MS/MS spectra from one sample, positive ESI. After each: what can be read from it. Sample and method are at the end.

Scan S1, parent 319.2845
very strong	89.0599 / 151.0969 [C6H15O4+]
medium	57.0704 [C4H9+] / 90.9768 / 107.0705 [C4H11O3+] / 119.0861 [C9H11+] / 133.0863 / 184.8896
weak	91.8895 / 152.1003
Assignment: Likely Triethylene Glycol Monododecyl Ether, CCCCCCCCCCCCOCCOCCOCCO or a close isomer (C18H38O4, [M+H]+). (p = 0.79). Retention 358 s.
Possible structures for C18H38O4 [M+H]+ (probability): Triethylene Glycol Monododecyl Ether, CCCCCCCCCCCCOCCOCCOCCO, p=79% | not listed, p=21%

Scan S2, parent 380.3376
very strong	89.0598 / 195.1234 [C8H19O5+]
strong	57.0704 [C4H9+] / 71.0859 [C5H11+] / 133.0864 / 363.3115 [C20H43O5+ (NH3 lost)]
medium	85.1014 [C6H13+] / 90.9769 / 107.9672 / 364.3159
Assignment: Likely 3,6,9,12-Tetraoxatetracosan-1-ol, CCCCCCCCCCCCOCCOCCOCCOCCO or a close isomer (C20H42O5, [M+NH4]+). Likely class: Organooxygen compounds. (p = 0.78). Retention 367 s.
Possible structures for C20H42O5 [M+NH4]+ (probability): 3,6,9,12-Tetraoxatetracosan-1-ol, CCCCCCCCCCCCOCCOCCOCCOCCO, p=78% | 2-[2-[2-[2-(5-methylundecoxy)ethoxy]ethoxy]ethoxy]ethanol, CCCCCCC(C)CCCCOCCOCCOCCOCCO, p=5% | not listed, p=17%

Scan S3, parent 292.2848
very strong	89.0598 / 107.0705 [C4H11O3+]
medium	71.0860 [C5H11+] / 80.9482 / 90.9767 / 91.8889 / 99.0802 [C6H11O+] / 149.0235 / 160.0052 / 251.2174
Assignment: Tentatively 2-(2-dodecoxyethoxy)ethanol, CCCCCCCCCCCCOCCOCCO or a related isomer (C16H34O3, [M+NH4]+). Likely class: Organooxygen compounds. (p = 0.60). Retention 361 s.
Possible structures for C16H34O3 [M+NH4]+ (probability): 2-(2-dodecoxyethoxy)ethanol, CCCCCCCCCCCCOCCOCCO, p=60% | not listed, p=40%

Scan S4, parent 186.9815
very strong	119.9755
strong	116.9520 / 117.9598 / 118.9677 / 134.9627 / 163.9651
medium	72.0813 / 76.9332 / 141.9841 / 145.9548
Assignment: Reads as inorganic or metal-containing ion. (p = 0.80). Retention 383 s.

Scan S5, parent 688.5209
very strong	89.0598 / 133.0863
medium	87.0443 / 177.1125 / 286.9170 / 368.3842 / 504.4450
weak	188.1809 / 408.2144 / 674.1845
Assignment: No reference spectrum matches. Formula: undetermined. Small ions: 133.0863 C6H13O3+, 89.0598 C4H9O2+, 87.0443 C4H7O2+. Possible markers: 133.0863 (polyethylene glycol unit), 89.0598 (polyethylene glycol unit). Retention 349 s.

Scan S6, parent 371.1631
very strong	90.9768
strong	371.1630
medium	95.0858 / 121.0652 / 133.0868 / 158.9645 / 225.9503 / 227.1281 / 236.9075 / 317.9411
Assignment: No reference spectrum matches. Formula: undetermined. Small ions: 133.0868 C6H13O3+, 121.0652 C8H9O+, 95.0858 C7H11+. Retention 361 s.

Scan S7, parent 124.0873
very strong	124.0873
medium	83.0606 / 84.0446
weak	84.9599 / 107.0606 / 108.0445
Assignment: Ion formula C6H10N3+; adduct and structure open. Retention 388 s.

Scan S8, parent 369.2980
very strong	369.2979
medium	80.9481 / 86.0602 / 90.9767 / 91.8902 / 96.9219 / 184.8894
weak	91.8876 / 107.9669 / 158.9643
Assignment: Ion formula C20H42NaO4+; adduct and structure open. Another ion of the same compound would help confirm this. Retention 400 s.

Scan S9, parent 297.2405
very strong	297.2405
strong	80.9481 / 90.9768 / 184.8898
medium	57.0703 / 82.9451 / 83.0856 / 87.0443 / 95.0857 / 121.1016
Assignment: Ion formula C16H34NaO3+; adduct and structure open. Another ion of the same compound would help confirm this. Some main peaks are unassigned, so the spectrum may be mixed. Retention 371 s.

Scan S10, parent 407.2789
very strong	149.0236 [C8H5O3+]
strong	90.9767
medium	59.0496 [C3H7O+] / 69.0702 [C5H9+] / 71.0859 [C5H11+] / 99.0806 [C6H11O+] / 103.0389 [C4H7O3+] / 163.0969 [C7H15O4+] / 209.1025 / 251.0466
Assignment: Likely formula C24H38O5 ([M+H]+, ion C24H39O5+). (p = 0.72). Retention 380 s.

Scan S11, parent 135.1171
very strong	95.0605 / 107.0858 [C8H11+ (C2H4 lost)] / 135.1173 [C10H15+ precursor]
strong	91.0543 [C7H7+ (C3H8 lost)] / 93.0699 [C7H9+ (C3H6 lost)] / 96.0446
medium	81.0701 [C6H9+ (C4H6 lost)] / 87.1235 / 95.0856 [C7H11+ (C3H4 lost)] / 100.0061
Assignment: Tentatively Carveol, C=C(C)C1CC=C(C)C(O)C1 (C10H16O, [M+H-H2O]+). (p = 0.52). Retention 375 s.
Possible structures for C10H16O [M+H-H2O]+ (probability): Carveol, C=C(C)C1CC=C(C)C(O)C1, p=52% | Perillyl alcohol, C=C(C)C1CC=C(CO)CC1, p=5% | not listed, p=43%

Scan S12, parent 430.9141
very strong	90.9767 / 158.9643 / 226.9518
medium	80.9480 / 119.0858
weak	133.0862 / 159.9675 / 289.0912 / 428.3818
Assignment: Probably not a sample metabolite as such: salt cluster ion, C6H6O12Na7+. (p = 0.84). Retention 346 s.

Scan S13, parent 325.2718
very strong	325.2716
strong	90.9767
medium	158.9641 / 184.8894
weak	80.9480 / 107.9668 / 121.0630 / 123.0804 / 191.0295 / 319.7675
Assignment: Ion formula probably C18H38NaO3+. Another ion of the same compound would help confirm this. Retention 400 s.

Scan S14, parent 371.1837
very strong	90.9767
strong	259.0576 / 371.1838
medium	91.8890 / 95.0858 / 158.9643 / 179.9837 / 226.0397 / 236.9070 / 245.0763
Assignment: Ion formula C20H28NaO5+; adduct and structure open. Another ion of the same compound would help confirm this. Some main peaks are unassigned, so the spectrum may be mixed. Retention 363 s.

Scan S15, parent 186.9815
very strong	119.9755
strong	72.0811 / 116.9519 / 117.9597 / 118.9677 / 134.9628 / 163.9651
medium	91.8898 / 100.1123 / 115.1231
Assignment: Reads as inorganic or metal-containing ion. This scan alone may not settle the call. (p = 0.78). Retention 348 s.

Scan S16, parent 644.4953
very strong	89.0598 [C4H9O2+] / 133.0863 [C6H13O3+]
medium	87.0442 [C4H7O2+] / 90.0632 / 177.1124 [C8H17O4+] / 459.2791
weak	90.9767 / 134.0897 / 158.9646 / 178.1157
Assignment: Likely formula C32H66O11 ([M+NH4]+, ion C32H70NO11+). Likely class: Organooxygen compounds. (p = 0.87). Retention 350 s.
Possible structures for C32H66O11 [M+NH4]+ (probability): CCCCCCCCCCCCOCCOCCOCCOCCOCCOCCOCCOCCOCCOCCO, p=37% | CC(C)CC(C)CC(CC(C)C)OCCOCCOCCOCCOCCOCCOCCOCCOCCOCCO, p=6% | CCCCCCCCCCC(C)OCCOCCOCCOCCOCCOCCOCCOCCOCCOCCO (in silico), p=4% | not listed, p=53%

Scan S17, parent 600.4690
very strong	89.0598 [C4H9O2+] / 133.0863 [C6H13O3+]
medium	87.0442 [C4H7O2+] / 134.0898 / 177.1127 [C8H17O4+] / 415.2539 [C18H39O10+]
weak	90.0632 / 91.8886 / 221.1387 / 416.2570
Assignment: Likely Polidocanol, CCCCCCCCCCCCOCCOCCOCCOCCOCCOCCOCCOCCOCCO or a close isomer (C30H62O10, [M+NH4]+). Likely class: Organooxygen compounds. (p = 0.86). Retention 351 s.
Possible structures for C30H62O10 [M+NH4]+ (probability): Polidocanol, CCCCCCCCCCCCOCCOCCOCCOCCOCCOCCOCCOCCOCCO, p=86% | not listed, p=14%

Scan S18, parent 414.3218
very strong	89.0598 / 121.0651 [C8H9O+] / 271.1542 [C14H23O5+]
strong	71.0859 [C5H11+] / 85.1015 [C6H13+] / 90.9767 / 119.0860 [C9H11+] / 133.0863 / 165.0914 [C10H13O2+]
medium	80.9481
Assignment: Tentatively nonoxynol 4, CCCCCCCCCc1ccc(OCCOCCOCCOCCO)cc1 or a related isomer (C23H40O5, [M+NH4]+). (p = 0.51). Retention 354 s.
Possible structures for C23H40O5 [M+NH4]+ (probability): CCCCCCC(C)(C)c1ccc(OCCOCCOCCOCCO)cc1, p=30% | nonoxynol 4, CCCCCCCCCc1ccc(OCCOCCOCCOCCO)cc1, p=19% | not listed, p=51%

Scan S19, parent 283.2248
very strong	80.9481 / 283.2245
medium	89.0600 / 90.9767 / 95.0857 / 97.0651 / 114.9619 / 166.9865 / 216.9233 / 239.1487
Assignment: Reads as inorganic or metal-containing ion. (p = 0.80). Retention 345 s.

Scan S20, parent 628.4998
very strong	89.0598 [C4H9O2+] / 133.0864 [C6H13O3+]
medium	134.0896 / 177.1128 [C8H17O4+] / 415.2546 [C18H39O10+]
weak	87.0444 [C4H7O2+] / 221.1388 / 266.7878 / 316.8985 / 416.2579
Assignment: Tentatively CCCCCCCCCCCCCCOCCOCCOCCOCCOCCOCCOCCOCCOCCO or a related isomer (C32H66O10, [M+NH4]+). Likely class: Organooxygen compounds. (p = 0.65). Retention 389 s.
Possible structures for C32H66O10 [M+NH4]+ (probability): CCCCCCCCCCCCCCOCCOCCOCCOCCOCCOCCOCCOCCOCCO, p=65% | not listed, p=35%

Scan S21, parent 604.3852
very strong	177.1278 [C12H17O+ (*Cc1cc(C)c(O)c(C(C)(C)C)c1)] / 207.1020 [C12H15O3+] / 263.1645 [C16H23O3+ (*CCOC(=O)CCc1cc(C)c(O)c(C(C)(C)C)c1)]
strong	87.0442 [C4H7O2+]
medium	121.0651 [C8H9O+] / 163.0755 [C10H11O2+] / 178.1311 / 208.1053 / 219.1385 [C14H19O2+ (*C(=O)CCc1cc(C)c(O)c(C(C)(C)C)c1)] / 264.1678
Assignment: Likely Cc1cc(CCC(=O)OCCOCCOCCOC(=O)CCc2cc(C)c(O)c(C(C)(C)C)c2)cc(C(C)(C)C)c1O (C34H50O8, [M+NH4]+). Likely class: Benzene and substituted derivatives. (p = 0.85). Retention 365 s.
Possible structures for C34H50O8 [M+NH4]+ (probability): Cc1cc(CCC(=O)OCCOCCOCCOC(=O)CCc2cc(C)c(O)c(C(C)(C)C)c2)cc(C(C)(C)C)c1O, p=85% | not listed, p=15%

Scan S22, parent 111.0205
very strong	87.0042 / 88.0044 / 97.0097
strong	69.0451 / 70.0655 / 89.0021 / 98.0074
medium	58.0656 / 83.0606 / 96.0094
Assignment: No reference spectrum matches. Formula: undetermined. Retention 400 s.

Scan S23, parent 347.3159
very strong	89.0598 / 151.0967 [C6H15O4+]
strong	90.9768
medium	91.8893 / 133.0864 / 158.9642
weak	90.0631 / 97.0649 [C6H9O+] / 107.0705 [C4H11O3+] / 137.0969
Assignment: Likely 2-[2-(2-tetradecoxyethoxy)ethoxy]ethanol, CCCCCCCCCCCCCCOCCOCCOCCO or a close isomer (C20H42O4, [M+H]+). Likely class: Organooxygen compounds. (p = 0.72). Retention 398 s.
Possible structures for C20H42O4 [M+H]+ (probability): 2-[2-(2-tetradecoxyethoxy)ethoxy]ethanol, CCCCCCCCCCCCCCOCCOCCOCCO, p=72% | not listed, p=28%

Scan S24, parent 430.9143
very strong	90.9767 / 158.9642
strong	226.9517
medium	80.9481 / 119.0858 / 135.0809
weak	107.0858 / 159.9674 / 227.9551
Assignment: Probably not a sample metabolite as such: salt cluster ion, C6H6O12Na7+. (p = 0.84). Retention 393 s.

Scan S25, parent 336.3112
very strong	89.0599 / 151.0968 [C6H15O4+]
strong	57.0704 [C4H9+] / 71.0859 [C5H11+] / 85.1013 [C6H13+] / 133.0863
medium	59.0497 [C3H7O+] / 90.9768 / 107.0705 [C4H11O3+] / 319.2844 [C18H39O4+ (NH3 lost)]
Assignment: Likely Triethylene Glycol Monododecyl Ether, CCCCCCCCCCCCOCCOCCOCCO or a close isomer (C18H38O4, [M+NH4]+). Likely class: Organooxygen compounds. (p = 0.78). Retention 368 s.
Possible structures for C18H38O4 [M+NH4]+ (probability): Triethylene Glycol Monododecyl Ether, CCCCCCCCCCCCOCCOCCOCCO, p=78% | 2-[2-[2-(10-methylundecoxy)ethoxy]ethoxy]ethanol, CC(C)CCCCCCCCCOCCOCCOCCO, p=3% | not listed, p=19%

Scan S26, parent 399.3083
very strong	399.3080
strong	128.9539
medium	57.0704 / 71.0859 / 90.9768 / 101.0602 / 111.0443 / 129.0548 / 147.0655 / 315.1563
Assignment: Ion formula C21H44NaO5+; adduct and structure open. Another ion of the same compound would help confirm this. Retention 380 s.

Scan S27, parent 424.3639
very strong	89.0598 / 133.0863 / 239.1491 [C10H23O6+]
medium	151.0968 [C6H15O4+] / 177.1125 / 240.1525
weak	90.0632 / 90.9767 / 134.0896 / 195.1233 [C8H19O5+]
Assignment: Likely Laureth-5, CCCCCCCCCCCCOCCOCCOCCOCCOCCO or a close isomer (C22H46O6, [M+NH4]+). Likely class: Organooxygen compounds. (p = 0.78). Retention 356 s.
Possible structures for C22H46O6 [M+NH4]+ (probability): Laureth-5, CCCCCCCCCCCCOCCOCCOCCOCCOCCO, p=49% | CCCCCCCCCCC(C)OCCOCCOCCOCCOCCO, p=17% | CCCCCCCCCC(CC)OCCOCCOCCOCCOCCO, p=9% | CCCCCCCC(CCCC)OCCOCCOCCOCCOCCO, p=4% | not listed, p=21%

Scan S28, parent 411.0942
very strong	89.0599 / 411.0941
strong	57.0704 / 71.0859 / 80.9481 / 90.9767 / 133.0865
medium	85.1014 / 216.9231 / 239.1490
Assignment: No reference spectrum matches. Formula: undetermined. Small ions: 133.0865 C6H13O3+, 89.0599 C4H9O2+, 85.1014 C6H13+, 71.0859 C5H11+, 57.0704 C4H9+. Possible markers: 133.0865 (polyethylene glycol unit), 89.0599 (polyethylene glycol unit). Retention 344 s.

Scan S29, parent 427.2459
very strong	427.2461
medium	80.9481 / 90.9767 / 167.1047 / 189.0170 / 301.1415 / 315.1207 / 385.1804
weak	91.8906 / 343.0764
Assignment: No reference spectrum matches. Formula: undetermined. Retention 390 s.

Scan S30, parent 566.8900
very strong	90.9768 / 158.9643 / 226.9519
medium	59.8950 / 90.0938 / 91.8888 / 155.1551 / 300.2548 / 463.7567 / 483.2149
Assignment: Reads as inorganic or metal-containing ion. (p = 0.80). Retention 362 s.

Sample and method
Acquired on: Q Exactive
Study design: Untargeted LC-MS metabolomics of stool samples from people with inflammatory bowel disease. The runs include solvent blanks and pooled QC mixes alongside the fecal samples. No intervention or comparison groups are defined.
Run type: blank
Title: IBD Stool Samples Metabolomics
